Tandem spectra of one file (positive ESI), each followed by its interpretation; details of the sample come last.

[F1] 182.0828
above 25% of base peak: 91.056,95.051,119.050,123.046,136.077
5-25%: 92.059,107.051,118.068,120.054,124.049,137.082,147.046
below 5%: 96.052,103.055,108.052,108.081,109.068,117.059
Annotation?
Mass differences fit H2O + NH3 to 147.046, CH2O2 to 136.077, C2H5NO2 to 107.051. Peaks explained: 136.077 C8H10NO+, 123.046 C7H7O2+, 119.050 C8H7O+, 91.056 C7H7+. Likely Tyrosine, NC(Cc1ccc(O)cc1)C(=O)O (C9H11NO3, [M+H]+). Likely class: Carboxylic acids and derivatives. Estimated probability 0.90. Elutes at 20 s.
Chance of each structure for C9H11NO3 [M+H]+: Tyrosine, NC(Cc1ccc(O)cc1)C(=O)O: 90%; other: 10%

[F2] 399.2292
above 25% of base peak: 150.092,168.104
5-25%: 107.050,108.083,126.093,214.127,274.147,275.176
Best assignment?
Ion C23H31N2O4+, likely [M+H]+ of C23H30N2O4; structure open. This scan alone may not settle the call. Estimated probability 0.75. Elutes at 273 s.

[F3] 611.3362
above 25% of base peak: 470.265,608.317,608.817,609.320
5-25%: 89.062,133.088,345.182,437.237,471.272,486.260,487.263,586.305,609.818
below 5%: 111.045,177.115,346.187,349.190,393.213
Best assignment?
Ion formula probably C33H45N4O7+. The selected precursor is its M+2 isotope peak. Elutes at 227 s.

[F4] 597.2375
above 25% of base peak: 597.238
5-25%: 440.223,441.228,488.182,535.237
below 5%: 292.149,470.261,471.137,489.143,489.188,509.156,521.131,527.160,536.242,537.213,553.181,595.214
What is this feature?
Tentatively ortho-Hydroxyatorvastatin, CC(C)c1c(C(=O)Nc2ccccc2O)c(-c2ccccc2)c(-c2ccc(F)cc2)n1CCC(O)CC(O)CC(=O)O (C33H35FN2O6, [M+Na]+). Estimated probability 0.70. Elutes at 301 s.
Chance of each structure for C33H35FN2O6 [M+Na]+: ortho-Hydroxyatorvastatin, CC(C)c1c(C(=O)Nc2ccccc2O)c(-c2ccccc2)c(-c2ccc(F)cc2)n1CCC(O)CC(O)CC(=O)O: 70%; other: 30%

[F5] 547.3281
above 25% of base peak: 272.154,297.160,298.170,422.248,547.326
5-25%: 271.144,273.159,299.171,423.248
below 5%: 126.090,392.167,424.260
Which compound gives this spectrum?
Ion formula probably C32H43N4O4+. This scan alone may not settle the call. Estimated probability 0.71. Elutes at 263 s.

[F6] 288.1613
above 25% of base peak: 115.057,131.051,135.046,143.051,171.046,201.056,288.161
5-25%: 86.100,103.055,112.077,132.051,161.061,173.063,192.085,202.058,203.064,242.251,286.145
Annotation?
Composition C17H22NO3+; not identified further. This scan alone may not settle the call. Estimated probability 0.94. Elutes at 330 s.

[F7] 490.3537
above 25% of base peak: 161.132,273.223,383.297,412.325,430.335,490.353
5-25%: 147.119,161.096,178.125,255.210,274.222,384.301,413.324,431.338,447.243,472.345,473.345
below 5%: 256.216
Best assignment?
Mass differences fit H2O to 472.345, C2H4O2 to 430.335. Ion C29H48NO5+, likely [M+H]+ of C29H47NO5; structure open. Likely class: Steroids and steroid derivatives. This scan alone may not settle the call. Estimated probability 0.85. Elutes at 280 s.
Chance of each structure for C29H47NO5 [M+H]+: CC(=O)OC1CC(CO)CNC12OC1CC3C4CCC5CC(O)CCC5(C)C4CCC3(C)C1C2C (in silico): 14%; other: 86%

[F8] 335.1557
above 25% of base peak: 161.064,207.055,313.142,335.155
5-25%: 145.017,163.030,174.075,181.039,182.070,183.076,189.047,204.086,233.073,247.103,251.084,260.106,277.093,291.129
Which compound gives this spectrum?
Reads as metal adduct ion. Estimated probability 0.70. Elutes at 201 s.

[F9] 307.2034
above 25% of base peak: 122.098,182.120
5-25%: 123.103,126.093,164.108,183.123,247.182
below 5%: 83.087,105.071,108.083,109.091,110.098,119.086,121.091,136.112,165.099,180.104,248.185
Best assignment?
Mass differences fit C2H4O2 to 247.182. Ion formula probably C17H27N2O3+. Estimated probability 0.51. Elutes at 261 s.

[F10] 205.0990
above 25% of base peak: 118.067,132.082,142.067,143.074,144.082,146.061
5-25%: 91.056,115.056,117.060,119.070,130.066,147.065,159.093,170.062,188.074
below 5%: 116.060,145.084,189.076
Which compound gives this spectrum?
Mass differences fit NH3 to 188.074, H2O + NH3 to 170.062, CH2O2 to 159.093, C2H5NO2 to 130.066. Fragment formulas: 146.061 C9H8NO+, 144.082 C10H10N+, 142.067 C10H8N+, 132.082 C9H10N+, 118.067 C8H8N+, 115.056 C9H7+. Likely Tryptophan, NC(Cc1c[nH]c2ccccc12)C(=O)O (C11H12N2O2, [M+H]+). Estimated probability 0.72. Elutes at 55 s.
Chance of each structure for C11H12N2O2 [M+H]+: Tryptophan, NC(Cc1c[nH]c2ccccc12)C(=O)O: 72%; other: 28%

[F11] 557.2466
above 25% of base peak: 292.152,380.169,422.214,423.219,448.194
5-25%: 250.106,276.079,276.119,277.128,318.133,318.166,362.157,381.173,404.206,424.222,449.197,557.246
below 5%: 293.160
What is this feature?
[M+H]+ of C33H33FN2O5; a weak lead is O-Hydroxyatorvastatin lactone, CC(C)c1c(C(=O)Nc2ccccc2O)c(-c2ccccc2)c(-c2ccc(F)cc2)n1CCC1CC(O)CC(=O)O1 or something close to it. Estimated probability 0.50. Elutes at 317 s.
Chance of each structure for C33H33FN2O5 [M+H]+: O-Hydroxyatorvastatin lactone, CC(C)c1c(C(=O)Nc2ccccc2O)c(-c2ccccc2)c(-c2ccc(F)cc2)n1CCC1CC(O)CC(=O)O1: 16%; P-Hydroxyatorvastatin lactone, CC(C)c1c(C(=O)Nc2ccc(O)cc2)c(-c2ccccc2)c(-c2ccc(F)cc2)n1CCC1CC(O)CC(=O)O1: 9%; other: 75%

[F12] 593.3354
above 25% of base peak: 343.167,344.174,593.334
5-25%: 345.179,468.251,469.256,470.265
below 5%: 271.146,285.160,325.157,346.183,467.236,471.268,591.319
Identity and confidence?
Ion C33H45N4O6+, likely [M+H]+ of C33H44N4O6; structure open. Likely class: Tetrapyrroles and derivatives. This scan alone may not settle the call. Estimated probability 0.72. Elutes at 248 s.
Chance of each structure for C33H44N4O6 [M+H]+: CCC1=C(C)C(=O)NC1CC1=NC(=Cc2[nH]c(CC3NC(=O)C(CC)C3C)c(C)c2CCC(=O)O)C(CCC(=O)O)=C1C (in silico): 9%; CCC=C(C)C(Cc1[nH]c(C=C2N=C(CC3NC(=O)C(C)=C3CC)C(C)=C2CCC(=O)O)c(CCC(=O)O)c1C)NC=O: 3%; other: 88%

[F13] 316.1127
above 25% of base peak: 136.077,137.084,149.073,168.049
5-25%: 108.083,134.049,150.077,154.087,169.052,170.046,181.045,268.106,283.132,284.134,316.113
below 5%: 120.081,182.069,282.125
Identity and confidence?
Ion formula probably C16H18N3O2S+. Estimated probability 0.66. Elutes at 189 s.
Chance of each structure for C16H17N3O2S [M+H]+: Omeprazole 4-desmethylthioether, COc1ccc2nc(SCc3[nH]cc(C)c(=O)c3C)[nH]c2c1: 15%; other: 85%

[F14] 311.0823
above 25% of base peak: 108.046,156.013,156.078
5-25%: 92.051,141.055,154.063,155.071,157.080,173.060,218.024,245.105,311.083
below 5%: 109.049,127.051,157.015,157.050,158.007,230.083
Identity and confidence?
Tentatively Sulfadimethoxine, COc1cc(NS(=O)(=O)c2ccc(N)cc2)nc(OC)n1 (C12H14N4O4S, [M+H]+). This scan alone may not settle the call. Estimated probability 0.60. Elutes at 232 s.
Chance of each structure for C12H14N4O4S [M+H]+: Sulfadimethoxine, COc1cc(NS(=O)(=O)c2ccc(N)cc2)nc(OC)n1: 60%; sulphamoprine, COc1cc(OC)nc(NS(=O)(=O)c2ccc(N)cc2)n1: 9%; Sulfadoxine, COc1ncnc(NS(=O)(=O)c2ccc(N)cc2)c1OC: 7%; other: 24%

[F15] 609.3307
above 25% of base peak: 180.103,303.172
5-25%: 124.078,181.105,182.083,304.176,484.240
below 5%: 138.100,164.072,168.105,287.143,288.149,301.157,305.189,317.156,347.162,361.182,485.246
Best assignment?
Main product ions: 180.103 C10H14NO2+, 124.078 C7H10NO+. Ion C33H45N4O7+, likely [M+H]+ of C33H44N4O7; structure open. Likely class: Tetrapyrroles and derivatives. Estimated probability 0.87. Elutes at 271 s.
Chance of each structure for C33H44N4O7 [M+H]+: CCC1=C(C)C(Cc2[nH]c(Cc3[nH]c(CC4NC(=O)C(C)=C4CCO)c(C)c3CCC(=O)O)c(CCC(=O)O)c2C)NC1=O: 30%; CC=C1C(=O)NC(Cc2[nH]c(Cc3[nH]c(=CC4NC(=O)C(C)C4CC)c(=CO)c3CCC(=O)O)c(CCC(=O)O)c2C)C1C: 4%; CCC1C(=O)NC(Cc2[nH]c(Cc3[nH]c(C=C4NC(=O)C(C)C4CC)c(C)c3CCC(=O)O)c(CCC(=O)O)c2C)C1=CO: 4%; other: 62%

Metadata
Organism or sample type: Homo sapiens
MS platform: impact
Sample metadata: clinical group: Crohn's disease; material: feces; treatment: surgery (ileocolonic resection or colectomy)
Data set: SEED Grants - IBD Fecal
Repository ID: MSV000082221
